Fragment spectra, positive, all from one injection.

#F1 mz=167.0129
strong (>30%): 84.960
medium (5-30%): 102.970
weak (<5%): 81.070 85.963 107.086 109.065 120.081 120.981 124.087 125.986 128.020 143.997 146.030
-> Reads as inorganic or metal-containing ion. RT 3.5 min.

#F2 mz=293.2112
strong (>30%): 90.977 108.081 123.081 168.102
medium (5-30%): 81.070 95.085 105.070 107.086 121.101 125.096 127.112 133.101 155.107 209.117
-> Small ions: 155.107 C9H15O2+, 133.101 C10H13+, 127.112 C8H15O+, 125.096 C8H13O+, 123.081 C8H11O+, 121.101 C9H13+, 107.086 C8H11+, 105.070 C8H9+, 95.085 C7H11+, 81.070 C6H9+. RT 3.5 min.

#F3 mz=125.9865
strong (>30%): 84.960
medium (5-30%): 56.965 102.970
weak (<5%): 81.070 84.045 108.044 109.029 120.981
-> Probably not a sample metabolite as such: calcium adduct ion, CaC3H4NO2+. RT 3.5 min.

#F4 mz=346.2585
strong (>30%): 109.101 [C8H13+] 155.107 [C9H15O2+] 193.159 211.169 [C13H23O2+] 275.201 [C18H27O2+ (H9NO3 lost)] 293.211 [C18H29O3+ (2 H2O + NH3 lost)] 311.222 [C18H31O4+ (H2O + NH3 lost)]
medium (5-30%): 85.065 [C5H9O+] 105.070 [C8H9+] 107.086 [C8H11+] 123.080 [C8H11O+] 125.096 [C8H13O+] 127.112 [C8H15O+] 151.112 [C10H15O+]
-> C18H36NO5+; most likely C18H32O5 as [M+NH4]+. No structure assigned. RT 3.5 min.

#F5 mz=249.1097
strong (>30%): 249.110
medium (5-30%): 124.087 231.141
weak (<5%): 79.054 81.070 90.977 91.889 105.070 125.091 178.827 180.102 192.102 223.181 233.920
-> The ion is C12H18NaO4+. A better scan would help confirm this. RT 3.5 min.

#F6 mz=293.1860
strong (>30%): 168.102 [C9H14NO2+]
medium (5-30%): 83.086 [C6H11+] 90.977 107.086 [C8H11+] 108.081 [C7H10N+] 126.091 [C7H12NO+] 127.112 [C8H15O+] 150.091 [C9H12NO+] 155.107 [C9H15O2+] 169.106 209.117 [C12H17O3+ (C4H8N2 lost)] 275.175 [C16H23N2O2+ (H2O lost)] 293.186 [C16H25N2O3+ (precursor)]
weak (<5%): 125.060 [C7H9O2+]
-> The ion is C16H25N2O3+. A better scan would help confirm this. RT 3.6 min.

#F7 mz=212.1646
strong (>30%): 88.076 [C4H10NO+] 105.034 [C7H5O+] 106.037 149.060 149.132 [C11H17+ (CH5NO2 lost)] 150.063 166.159 [C11H20N+ (CH2O2 lost)] 212.165 [C12H22NO2+ (precursor)]
medium (5-30%): 83.086 [C6H11+] 93.070 [C7H9+] 95.086 [C7H11+] 107.085 [C8H11+] 121.101 [C9H13+ (C3H9NO2 lost)] 137.096 [C9H13O+ (C3H9NO lost)]
-> The ion is C12H22NO2+. RT 3.6 min.

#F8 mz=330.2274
strong (>30%): 144.139 209.117 295.190 [C17H27O4+ (H2O + NH3 lost)]
medium (5-30%): 107.049 [C7H7O+] 123.081 [C8H11O+] 125.060 [C7H9O2+] 127.112 [C8H15O+] 149.060 [C9H9O2+] 155.107 [C9H15O2+] 181.122 [C11H17O2+] 191.107 210.121 277.180 [C17H25O3+ (2 H2O + NH3 lost)] 296.194
-> The ion is C17H32NO5+. RT 3.6 min.

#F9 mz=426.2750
strong (>30%): 301.191 [C18H25N2O2+] 426.275 [C25H36N3O3+ (precursor)]
medium (5-30%): 55.055 [C4H7+] 83.086 [C6H11+] 91.889 126.092 [C7H12NO+] 180.102 [C10H14NO2+] 300.183 302.195
weak (<5%): 109.101 [C8H13+] 120.042 180.125 256.156 300.262
-> Tentative composition C25H36N3O3+. RT 3.6 min.

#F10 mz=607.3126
strong (>30%): 180.102 [C10H14NO2+] 303.170 [C17H23N2O3+]
medium (5-30%): 124.076 [C7H10NO+] 181.105 301.155 [C17H21N2O3+] 304.174 317.150 [C17H21N2O4+]
weak (<5%): 164.071 177.055 273.818 287.138 302.159 315.133 318.153
-> Tentative composition C33H43N4O7+. Class: Tetrapyrroles and derivatives. RT 3.6 min.

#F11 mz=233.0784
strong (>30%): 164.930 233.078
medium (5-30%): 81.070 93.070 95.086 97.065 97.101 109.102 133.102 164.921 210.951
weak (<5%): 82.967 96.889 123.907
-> Reads as inorganic or metal-containing ion. A better scan would help confirm this. RT 3.6 min.

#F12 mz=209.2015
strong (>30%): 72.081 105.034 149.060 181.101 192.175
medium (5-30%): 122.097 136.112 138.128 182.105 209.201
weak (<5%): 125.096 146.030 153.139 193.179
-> Tentative composition C13H25N2+. Much of the strong signal is not assigned to this ion. RT 3.6 min.

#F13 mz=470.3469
strong (>30%): 183.117 [C14H15+] 199.148 [C15H19+] 209.133 [C16H17+] 233.132 [C18H17+] 251.143 [C18H19O+]
medium (5-30%): 143.086 [C11H11+] 155.086 [C12H11+] 181.101 [C14H13+] 184.121 185.133 [C14H17+] 210.136 227.143 [C16H19O+] 252.146 269.153
-> Tentative composition C26H48NO6+. RT 3.6 min.
Structure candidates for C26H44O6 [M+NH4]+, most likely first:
CCCC(CCC)COC1CC(O)C=C2C=CC(C)C(CCC(O)CC(O)CC(=O)O)C21, p=0.39
CCCC(C)(CC)COC1CC(O)C=C2C=CC(C)C(CCC(O)CC(O)CC(=O)O)C21, p=0.03
something else, p=0.58

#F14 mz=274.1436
strong (>30%): 189.055 [C11H9O3+ (C5H11N lost)] 274.144 [C16H20NO3+ (precursor)]
medium (5-30%): 86.096 [C5H12N+] 112.076 [C6H10NO+] 123.044 [C7H7O2+] 147.044 [C9H7O2+] 152.107 [C9H14NO+] 161.060 [C10H9O2+] 171.044 [C11H7O2+] 190.058
weak (<5%): 69.070 [C5H9+] 84.081 [C5H10N+] 133.065 [C9H9O+] 151.099
-> Tentatively O=C(C=CC=Cc1ccc(O)c(O)c1)N1CCCCC1 (C16H19NO3, [M+H]+). Class: Piperidines. RT 3.7 min.
Structure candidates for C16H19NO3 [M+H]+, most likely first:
O=C(C=CC=Cc1ccc(O)c(O)c1)N1CCCCC1, p=0.66
something else, p=0.34

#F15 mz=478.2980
strong (>30%): 380.331 [C27H42N+ (H2O4S lost)] 478.298 [C27H44NO4S+ (precursor)]
medium (5-30%): 381.334 398.341 [C27H44NO+ (SO3 lost)] 399.345
weak (<5%): 83.049 91.888 148.029 233.977 262.174 273.057 345.217 380.357 382.339
-> Tentative composition C27H44NO4S+. Class: Steroids and steroid derivatives. RT 3.7 min.

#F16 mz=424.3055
strong (>30%): 307.242 [C23H31+] 353.247 [C24H33O2+ (H9NO3 lost)] 371.258 [C24H35O3+ (2 H2O + NH3 lost)] 389.268 [C24H37O4+ (H2O + NH3 lost)]
medium (5-30%): 145.101 [C11H13+] 199.148 [C15H19+] 213.164 [C16H21+] 243.138 325.252 [C23H33O+ (CH9NO4 lost)] 335.237 [C24H31O+ (H11NO4 lost)] 354.250 372.261 390.272 407.279 [C24H39O5+ (NH3 lost)]
-> [M+NH4]+ of C24H38O5; probably 3-alpha-7-beta-12-keto, CC(CCC(=O)O)C1CCC2C3C(O)CC4CC(O)CCC4(C)C3CC(=O)C12C or a near isomer. Class: Steroids and steroid derivatives. RT 3.7 min.
Structure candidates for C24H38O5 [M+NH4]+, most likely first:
3-alpha-7-beta-12-keto, CC(CCC(=O)O)C1CCC2C3C(O)CC4CC(O)CCC4(C)C3CC(=O)C12C, p=0.46
CC(CCC(=O)O)C1CCC2C3C(=O)C(O)C4CC(O)CCC4(C)C3CCC12C, p=0.05
3alpha,12beta-Dihydroxy-11-oxo-5beta-cholan-24-oic Acid, CC(CCC(=O)O)C1CCC2C3CCC4CC(O)CCC4(C)C3C(=O)C(O)C12C, p=0.04
CC(CCC(=O)O)C1CCC2C3OC(=O)CC4CC(O)CCC4(C)C3CCC12C, p=0.03
CC(CCC(=O)O)C1CC(=O)C2C3CCC4CC(O)CCC4(C)C3CC(O)C12C, p=0.03
something else, p=0.39

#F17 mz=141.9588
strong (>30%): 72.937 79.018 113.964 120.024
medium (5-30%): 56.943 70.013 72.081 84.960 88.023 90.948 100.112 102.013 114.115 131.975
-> Probably not a sample metabolite as such: iron adduct ion, FeC3H4NO2+. RT 3.7 min.

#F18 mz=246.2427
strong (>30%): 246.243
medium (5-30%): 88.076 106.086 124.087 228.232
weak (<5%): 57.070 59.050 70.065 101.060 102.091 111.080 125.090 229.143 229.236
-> The ion is C14H32NO2+. RT 3.7 min.

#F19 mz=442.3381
strong (>30%): 59.050 [C3H7O+]
medium (5-30%): 117.091 [C6H13O2+] 175.133 [C9H19O3+]
weak (<5%): 57.034 [C3H5O+] 60.053 81.070 95.049 97.065 99.081 115.075 123.080 233.175 [C12H25O4+] 295.956 371.259
-> [M+NH4]+ of C21H44O8, probably PPG (7), CC(O)COC(C)COC(C)COC(C)COC(C)COC(C)COC(C)CO. Class: Organooxygen compounds. RT 3.7 min.
Structure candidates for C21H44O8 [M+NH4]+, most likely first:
PPG (7), CC(O)COC(C)COC(C)COC(C)COC(C)COC(C)COC(C)CO, p=0.84
CC(O)COCC(C)OCC(C)OCC(C)OCC(C)OCC(C)OCC(C)O, p=0.03
something else, p=0.13

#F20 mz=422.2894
strong (>30%): 131.086 [C10H11+] 145.101 [C11H13+] 323.237 [C23H31O+ (CH9NO4 lost)] 341.247 [C23H33O2+ (CH7NO3 lost)] 351.232 [C24H31O2+ (H9NO3 lost)] 369.242 [C24H33O3+ (2 H2O + NH3 lost)] 387.253 [C24H35O4+ (H2O + NH3 lost)]
medium (5-30%): 67.055 [C5H7+] 81.070 [C6H9+] 95.086 [C7H11+] 159.081 [C11H11O+] 159.117 [C12H15+] 199.112 [C14H15O+] 388.257
-> [M+NH4]+ of C24H36O5; a weak lead is 3a-7,12-diketo-cholanic-acid, CC(CCC(=O)O)C1CCC2C3C(=O)CC4CC(O)CCC4(C)C3CC(=O)C12C or something close to it. Class: Steroids and steroid derivatives. RT 3.7 min.
Structure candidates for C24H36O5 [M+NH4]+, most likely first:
3a-7,12-diketo-cholanic-acid, CC(CCC(=O)O)C1CCC2C3C(=O)CC4CC(O)CCC4(C)C3CC(=O)C12C, p=0.32
3alpha-Hydroxy-1,7-dioxo-5beta-cholan-24-oic Acid, CC(CCC(=O)O)C1CCC2C3C(=O)CC4CC(O)CC(=O)C4(C)C3CCC12C, p=0.05
CC(CCC(=O)O)C1CCC2C3CC(=O)C4CC(=O)CCC4(C)C3CC(O)C12C, p=0.03
something else, p=0.60

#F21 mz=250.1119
strong (>30%): 182.050 [C6H8N5S+ (C5H8 lost)] 250.112 [C11H16N5S+ (precursor)]
medium (5-30%): 69.070 [C5H9+] 86.096 [C5H12N+] 91.054 [C7H7+] 91.889 120.081 [C8H10N+] 166.086 181.101 194.050 [C7H8N5S+ (C4H8 lost)] 207.117 209.096 209.132 233.132
-> Tentative composition C11H16N5S+. RT 3.7 min.

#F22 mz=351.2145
strong (>30%): 351.214 [C18H32NaO5+ (precursor)]
medium (5-30%): 80.948 81.070 [C6H9+] 90.977 93.070 [C7H9+] 95.085 [C7H11+] 99.044 [C5H7O2+] 101.060 [C5H9O2+] 107.086 [C8H11+] 123.080 [C8H11O+] 159.116 [C12H15+] 183.102 [C10H15O3+] 334.207 335.146
-> Tentative composition C18H32NaO5+. This ion alone may not settle the call. RT 3.7 min.

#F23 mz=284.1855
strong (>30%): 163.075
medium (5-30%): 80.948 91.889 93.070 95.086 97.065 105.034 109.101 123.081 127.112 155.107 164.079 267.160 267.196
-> Tentative composition C15H26NO4+. Much of the strong signal is not assigned to this ion. RT 3.8 min.

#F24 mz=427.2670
strong (>30%): 427.267 [C21H40NaO7+ (precursor)]
medium (5-30%): 95.086 [C7H11+] 163.039 [C9H7O3+] 304.118 355.264 356.267
weak (<5%): 59.050 [C3H7O+] 81.070 [C6H9+] 107.085 [C8H11+] 119.086 [C9H11+] 133.101 [C10H13+] 145.101 [C11H13+] 161.132 [C12H17+] 373.273
-> The ion is C21H40NaO7+. Class: Fatty Acyls. This ion alone may not settle the call. RT 3.8 min.

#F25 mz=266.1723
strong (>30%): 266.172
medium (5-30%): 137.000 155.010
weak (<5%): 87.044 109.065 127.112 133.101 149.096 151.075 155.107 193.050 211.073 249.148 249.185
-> Tentative composition C13H25NNaO3+. A better scan would help confirm this. RT 3.8 min.

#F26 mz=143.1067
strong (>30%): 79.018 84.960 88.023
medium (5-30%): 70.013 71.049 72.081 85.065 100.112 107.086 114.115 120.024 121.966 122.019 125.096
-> The ion is C8H15O2+. A better scan would help confirm this. Much of the strong signal is not assigned to this ion. RT 3.8 min.

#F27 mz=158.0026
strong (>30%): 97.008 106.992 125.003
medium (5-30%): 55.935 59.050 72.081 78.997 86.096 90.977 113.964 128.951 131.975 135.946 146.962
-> Unknown. RT 3.9 min.

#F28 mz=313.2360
strong (>30%): 128.144 149.060 [C9H9O2+] 209.060
medium (5-30%): 67.055 [C5H7+] 69.070 [C5H9+] 74.097 81.070 [C6H9+] 83.086 [C6H11+] 93.070 [C7H9+] 95.086 [C7H11+] 107.086 [C8H11+] 109.101 [C8H13+] 121.102 [C9H13+] 277.216 [C18H29O2+ (2 H2O lost)]
-> C18H33O4+; most likely C18H32O4 as [M+H]+. No structure assigned. RT 3.9 min.

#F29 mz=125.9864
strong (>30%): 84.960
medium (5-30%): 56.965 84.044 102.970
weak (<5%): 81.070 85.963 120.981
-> Probably not a sample metabolite as such: calcium adduct ion, CaC3H4NO2+. RT 3.9 min.

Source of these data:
Species: Homo sapiens
Mass spectrometer: Q Exactive
Preparation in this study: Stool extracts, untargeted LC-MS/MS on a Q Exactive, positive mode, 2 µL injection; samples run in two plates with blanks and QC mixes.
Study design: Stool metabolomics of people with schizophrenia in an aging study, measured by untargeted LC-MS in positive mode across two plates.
Material: stool
Clinical group: schizophrenia
Method: positive mode, Q Exactive
Title: Schizophrenia and aging study
